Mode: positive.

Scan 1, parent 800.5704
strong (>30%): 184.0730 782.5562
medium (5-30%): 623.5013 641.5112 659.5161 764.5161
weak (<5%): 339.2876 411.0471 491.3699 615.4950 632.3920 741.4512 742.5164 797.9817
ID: Tentative composition C44H83NO9P+. (p = 0.59). It comes off at 262 s.
Peak formulas, by exact mass: m/z 184.0730 C5H15NO4P+

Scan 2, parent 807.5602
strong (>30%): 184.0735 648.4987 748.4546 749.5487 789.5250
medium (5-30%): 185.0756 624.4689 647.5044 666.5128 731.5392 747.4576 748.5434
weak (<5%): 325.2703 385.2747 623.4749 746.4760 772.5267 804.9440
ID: Tentative composition C45H80N2O8P+. It comes off at 288 s.
Peak formulas, by exact mass: m/z 184.0735 C5H15NO4P+ | m/z 749.5487 C44H78O7P+ loss of CH2N2O

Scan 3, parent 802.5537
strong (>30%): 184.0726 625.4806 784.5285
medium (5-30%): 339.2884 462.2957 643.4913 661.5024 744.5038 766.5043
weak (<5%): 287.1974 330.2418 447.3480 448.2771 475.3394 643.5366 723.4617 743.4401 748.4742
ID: Tentative composition C43H81NO10P+. (p = 0.52). It comes off at 220 s.
Peak formulas, by exact mass: m/z 184.0726 C5H15NO4P+ | m/z 339.2884 C21H39O3+ | m/z 462.2957 C23H45NO6P+ | m/z 475.3394 C29H47O5+

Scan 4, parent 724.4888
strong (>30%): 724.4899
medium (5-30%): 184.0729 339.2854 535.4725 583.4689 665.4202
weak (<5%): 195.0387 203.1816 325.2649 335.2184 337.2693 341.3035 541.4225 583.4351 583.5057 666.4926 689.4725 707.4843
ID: Tentative composition C40H71NO8P+. This scan alone may not settle the call. (p = 0.71). It comes off at 294 s.
Peak formulas, by exact mass: m/z 184.0729 C5H15NO4P+ | m/z 341.3035 C21H41O3+ | m/z 535.4725 C34H63O4+ | m/z 665.4202 C37H62O8P+ loss of C3H9N | m/z 724.4899 C40H71NO8P+ (precursor)

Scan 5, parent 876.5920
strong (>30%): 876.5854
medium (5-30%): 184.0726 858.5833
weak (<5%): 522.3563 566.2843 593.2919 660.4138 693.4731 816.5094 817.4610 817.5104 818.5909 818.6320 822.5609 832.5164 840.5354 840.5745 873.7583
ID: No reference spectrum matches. No confident formula. Neutral losses: H2O to 858.5833, 2 H2O to 840.5745. It comes off at 210 s.

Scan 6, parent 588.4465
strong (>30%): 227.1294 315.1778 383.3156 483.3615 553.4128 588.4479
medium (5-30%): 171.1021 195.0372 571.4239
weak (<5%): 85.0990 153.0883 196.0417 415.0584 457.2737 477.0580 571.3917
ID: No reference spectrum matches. No confident formula. Neutral losses: NH3 to 571.4239, H2O + NH3 to 553.4128. It comes off at 225 s.

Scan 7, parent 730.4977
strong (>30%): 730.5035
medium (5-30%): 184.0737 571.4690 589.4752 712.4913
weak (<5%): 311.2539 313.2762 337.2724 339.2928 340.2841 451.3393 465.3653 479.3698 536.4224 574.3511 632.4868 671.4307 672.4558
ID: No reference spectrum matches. Candidate ion formulas, none certain: C39H73NO9P+ (91% of fragment height). If right, neutral C39H72NO9P, [M+H]+. If C39H73NO9P+: fragment formulas: 712.4913 C39H71NO8P+, 589.4752 C37H66O3P+, 574.3511 C29H53NO8P+, 479.3698 C29H52O3P+, 340.2841 C20H38NO3+, 184.0737 C5H15NO4P+. Neutral losses: H2O to 712.4913. It comes off at 243 s.

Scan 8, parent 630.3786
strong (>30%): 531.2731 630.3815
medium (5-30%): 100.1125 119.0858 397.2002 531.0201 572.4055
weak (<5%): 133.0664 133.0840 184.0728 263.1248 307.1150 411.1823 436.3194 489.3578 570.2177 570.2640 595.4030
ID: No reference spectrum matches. No confident formula. By mass alone: 119.0858 C9H11+, 100.1125 C6H14N+. It comes off at 186 s.

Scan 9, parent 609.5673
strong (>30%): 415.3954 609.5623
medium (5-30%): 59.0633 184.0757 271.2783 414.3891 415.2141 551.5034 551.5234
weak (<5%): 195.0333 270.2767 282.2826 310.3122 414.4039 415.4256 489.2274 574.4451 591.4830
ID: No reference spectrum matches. Candidate ion formulas, none certain: C41H73N2O+ (48% of fragment height). It comes off at 306 s.

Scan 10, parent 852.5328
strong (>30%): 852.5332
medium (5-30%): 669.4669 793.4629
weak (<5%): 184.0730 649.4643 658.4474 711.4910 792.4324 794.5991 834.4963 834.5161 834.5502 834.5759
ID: C44H80NNaO11P+; most likely C44H80NO11P as [M+Na]+. No structure assigned. Likely class: Glycerophospholipids. (p = 0.74). It comes off at 216 s.
Candidates for C44H80NO11P [M+Na]+, with the chance of each: p-isopge2-pc, CCCCCCCCCCCCCCCC(=O)OCC(COP(=O)([O-])OCC[N+](C)(C)C)OC(=O)CCCC=CCC1C(=O)CC(O)C1C=CC(O)CCCCC: 9% | CCCCCC=CCC(O)C(O)CCCCCCCC(=O)OCC(COP(=O)([O-])OCC[N+](C)(C)C)OC(=O)CCCCCCCCc1oc(CCC)c(C)c1C: 5% | CCCCCC=CCC(O)C(O)CCCCCCCC(=O)OC(COC(=O)CCCCCCCCc1oc(CCC)c(C)c1C)COP(=O)([O-])OCC[N+](C)(C)C: 4% | CCCCCCCCCCCCCCCC(=O)OCC(COP(=O)([O-])OCC[N+](C)(C)C)OC(=O)CCCC=CCC(C(C)=O)C(C=O)C=CC(O)CCCCC: 4% | not listed: 78%
Peak formulas, by exact mass: m/z 793.4629 C41H71NaO11P+ loss of C3H9N | m/z 852.5332 C44H80NNaO11P+ (precursor)

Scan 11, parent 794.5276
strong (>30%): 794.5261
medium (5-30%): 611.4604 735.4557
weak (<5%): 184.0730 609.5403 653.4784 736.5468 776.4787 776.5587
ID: Likely the lipid PC 34:3;O (C42H78NO9P, [M+Na]+). (p = 0.81). It comes off at 267 s.
Peak formulas, by exact mass: m/z 735.4557 C39H69NaO9P+ loss of C3H9N | m/z 794.5261 C42H78NNaO9P+ (precursor)

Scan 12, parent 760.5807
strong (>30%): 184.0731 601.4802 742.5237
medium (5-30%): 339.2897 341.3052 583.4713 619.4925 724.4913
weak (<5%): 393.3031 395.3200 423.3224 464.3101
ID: The ion is C42H83NO8P+. It comes off at 274 s.

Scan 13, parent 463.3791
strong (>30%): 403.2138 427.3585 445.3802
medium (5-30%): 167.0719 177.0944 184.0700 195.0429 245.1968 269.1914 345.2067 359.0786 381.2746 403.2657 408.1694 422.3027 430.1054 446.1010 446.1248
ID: Tentative composition C29H51O4+. This scan alone may not settle the call. It comes off at 217 s.

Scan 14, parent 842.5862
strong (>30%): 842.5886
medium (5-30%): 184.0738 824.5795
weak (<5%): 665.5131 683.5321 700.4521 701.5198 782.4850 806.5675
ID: Tentative composition C46H85NO10P+. Another ion of the same compound would help confirm this. (p = 0.68). It comes off at 272 s.
Peak formulas, by exact mass: m/z 184.0738 C5H15NO4P+ | m/z 700.4521 C37H67NO9P+ | m/z 806.5675 C46H81NO8P+ loss of 2 H2O | m/z 824.5795 C46H83NO9P+ loss of H2O | m/z 842.5886 C46H85NO10P+ (precursor)

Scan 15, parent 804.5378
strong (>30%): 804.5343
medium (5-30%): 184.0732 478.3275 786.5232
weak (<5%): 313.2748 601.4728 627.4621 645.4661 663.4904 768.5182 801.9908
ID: C42H79NO11P+; most likely C42H78NO11P as [M+H]+. No structure assigned. Likely class: Glycerophospholipids. (p = 0.83). It comes off at 187 s.
Candidates for C42H78NO11P [M+H]+, with the chance of each: CCCCCCCCCCCCCCCC(=O)OC(COC(=O)CC=CCC1C(O)CC(O)C1C=CC(O)CCCCC)COP(=O)([O-])OCC[N+](C)(C)C: 7% | CCCCCCCCCCCCCCCC(=O)OCC(COP(=O)([O-])OCC[N+](C)(C)C)OC(=O)CC=CCC1C(O)CC(O)C1C=CC(O)CCCCC: 4% | not listed: 89%
Peak formulas, by exact mass: m/z 184.0732 C5H15NO4P+ | m/z 313.2748 C19H37O3+ | m/z 478.3275 C24H49NO6P+ | m/z 768.5182 C42H75NO9P+ loss of 2 H2O | m/z 786.5232 C42H77NO10P+ loss of H2O | m/z 804.5343 C42H79NO11P+ (precursor)

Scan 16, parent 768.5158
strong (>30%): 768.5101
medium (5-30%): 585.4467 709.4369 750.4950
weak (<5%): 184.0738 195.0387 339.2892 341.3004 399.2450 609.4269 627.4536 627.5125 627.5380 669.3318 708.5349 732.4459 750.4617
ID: C40H76NNaO9P+; most likely C40H76NO9P as [M+Na]+. No structure assigned. Likely class: Glycerophospholipids. (p = 0.74). It comes off at 215 s.
Peak formulas, by exact mass: m/z 195.0387 C4H13NaO5P+ | m/z 709.4369 C37H67NaO9P+ loss of C3H9N | m/z 768.5101 C40H76NNaO9P+ (precursor)

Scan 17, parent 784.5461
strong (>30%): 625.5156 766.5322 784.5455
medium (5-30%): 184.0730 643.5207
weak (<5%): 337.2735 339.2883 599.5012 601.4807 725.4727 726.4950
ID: Tentative composition C43H79NO9P+. Likely class: Glycerophospholipids. (p = 0.87). It comes off at 302 s.
Peak formulas, by exact mass: m/z 184.0730 C5H15NO4P+ | m/z 337.2735 C21H37O3+ | m/z 339.2883 C21H39O3+ | m/z 725.4727 C40H70O9P+ loss of C3H9N | m/z 784.5455 C43H79NO9P+ (precursor)

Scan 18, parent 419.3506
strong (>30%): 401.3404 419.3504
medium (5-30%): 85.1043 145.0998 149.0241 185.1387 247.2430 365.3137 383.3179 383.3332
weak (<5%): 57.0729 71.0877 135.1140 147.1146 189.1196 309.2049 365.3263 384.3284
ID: C27H47O3+; most likely C27H46O3 as [M+H]+. No structure assigned. (p = 0.87). It comes off at 192 s.
Candidates for C27H46O3 [M+H]+, with the chance of each: CC(C)CCCC(C)C1CCC2C3(O)C=CC4(O)CC(O)CCC4(C)C3CCC12C: 5% | CC(C)CCCC(C)C1CCC2C3CCC4(O)C(O)C(=O)CCC4(C)C3CCC12C: 4% | CC(C)CCCC(C)C1CCC2C3C(C)CC(=O)C(C)(CCC(=O)O)C3CCC12C: 4% | cholestan-6-oxo-3,5-diol (LMST01010126), CC(C)CCCC(C)C1CCC2C3CC(=O)C4(O)CC(O)CCC4(C)C3CCC12C: 3% | not listed: 84%
Peak formulas, by exact mass: m/z 247.2430 C18H31+ | m/z 383.3332 C27H43O+ loss of 2 H2O | m/z 401.3404 C27H45O2+ loss of H2O | m/z 419.3504 C27H47O3+ (precursor)

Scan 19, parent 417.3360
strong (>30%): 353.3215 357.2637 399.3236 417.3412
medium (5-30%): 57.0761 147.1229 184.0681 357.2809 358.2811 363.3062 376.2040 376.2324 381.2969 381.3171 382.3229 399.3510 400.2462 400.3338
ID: C27H45O3+; most likely C27H44O3 as [M+H]+. No structure assigned. (p = 0.73). It comes off at 191 s.
Peak formulas, by exact mass: m/z 353.3215 C26H41+ loss of CH2O2 + H2O | m/z 357.2809 C24H37O2+ loss of C3H8O | m/z 363.3062 C27H39+ loss of 3 H2O | m/z 381.3171 C27H41O+ loss of 2 H2O | m/z 399.3236 C27H43O2+ loss of H2O | m/z 417.3412 C27H45O3+ (precursor)

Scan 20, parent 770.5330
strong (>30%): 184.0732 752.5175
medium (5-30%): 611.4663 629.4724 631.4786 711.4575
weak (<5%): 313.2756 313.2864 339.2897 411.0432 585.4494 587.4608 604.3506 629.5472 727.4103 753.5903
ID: Likely the lipid PC 34:4;O (C42H76NO9P, [M+H]+). (p = 0.83). It comes off at 231 s.
Peak formulas, by exact mass: m/z 184.0732 C5H15NO4P+ | m/z 711.4575 C39H68O9P+ loss of C3H9N | m/z 752.5175 C42H75NO8P+ loss of H2O

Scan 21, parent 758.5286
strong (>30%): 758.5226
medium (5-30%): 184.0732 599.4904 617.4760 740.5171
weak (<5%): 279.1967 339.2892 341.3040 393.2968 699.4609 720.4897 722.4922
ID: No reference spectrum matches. Candidate ion formulas, none certain: C43H72N3O8+ (95% of fragment height). It comes off at 264 s.

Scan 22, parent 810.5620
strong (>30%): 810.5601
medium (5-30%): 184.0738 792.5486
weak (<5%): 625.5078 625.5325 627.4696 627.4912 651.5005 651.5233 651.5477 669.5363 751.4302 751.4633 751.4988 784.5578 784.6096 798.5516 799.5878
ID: Tentative composition C45H81NO9P+. (p = 0.71). It comes off at 300 s.
Peak formulas, by exact mass: m/z 184.0738 C5H15NO4P+ | m/z 625.5325 C38H74O4P+ | m/z 627.4912 C40H68O3P+ | m/z 651.5477 C40H76O4P+ | m/z 792.5486 C45H79NO8P+ loss of H2O | m/z 810.5601 C45H81NO9P+ (precursor)

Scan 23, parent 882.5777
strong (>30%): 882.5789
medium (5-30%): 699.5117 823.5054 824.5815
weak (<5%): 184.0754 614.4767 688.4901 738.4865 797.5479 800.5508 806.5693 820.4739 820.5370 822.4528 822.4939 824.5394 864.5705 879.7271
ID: Tentative composition C46H86NNaO11P+. (p = 0.56). It comes off at 295 s.
Candidates for C46H86NO11P [M+Na]+, with the chance of each: CCCCCCCCCCCCCCCCCC(=O)OCC(COP(=O)([O-])OCC[N+](C)(C)C)OC(=O)CCCC=CCC1C(O)CC(O)C1C=CC(O)CCCCC: 13% | not listed: 87%
Peak formulas, by exact mass: m/z 184.0754 C12H10NO+ | m/z 738.4865 C35H74NNaO11P+ | m/z 800.5508 C43H79NO10P+ loss of C3H7NaO | m/z 823.5054 C43H77NaO11P+ loss of C3H9N | m/z 864.5705 C46H84NNaO10P+ loss of H2O | m/z 882.5789 C46H86NNaO11P+ (precursor)

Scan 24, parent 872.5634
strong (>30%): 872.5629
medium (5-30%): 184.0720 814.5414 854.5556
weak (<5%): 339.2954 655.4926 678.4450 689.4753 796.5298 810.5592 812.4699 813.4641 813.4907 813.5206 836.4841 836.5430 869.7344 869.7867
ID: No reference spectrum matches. No confident formula. Neutral losses: H2O to 854.5556, 2 H2O to 836.5430, C3H9N to 813.4907. It comes off at 220 s.

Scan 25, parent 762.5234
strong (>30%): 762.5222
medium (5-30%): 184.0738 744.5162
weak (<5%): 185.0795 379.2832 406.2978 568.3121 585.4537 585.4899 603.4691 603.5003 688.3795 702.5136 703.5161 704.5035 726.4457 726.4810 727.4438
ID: C40H77NO10P+; most likely C40H76NO10P as [M+H]+. No structure assigned. Likely class: Glycerophospholipids. (p = 0.82). It comes off at 179 s.
Peak formulas, by exact mass: m/z 184.0738 C5H15NO4P+ | m/z 379.2832 C23H39O4+ | m/z 744.5162 C40H75NO9P+ loss of H2O | m/z 762.5222 C40H77NO10P+ (precursor)

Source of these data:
Sample origin: Homo sapiens
Sample metadata: material: cultured liver cells; strain: HepG2; method: positive mode QTOF
Project: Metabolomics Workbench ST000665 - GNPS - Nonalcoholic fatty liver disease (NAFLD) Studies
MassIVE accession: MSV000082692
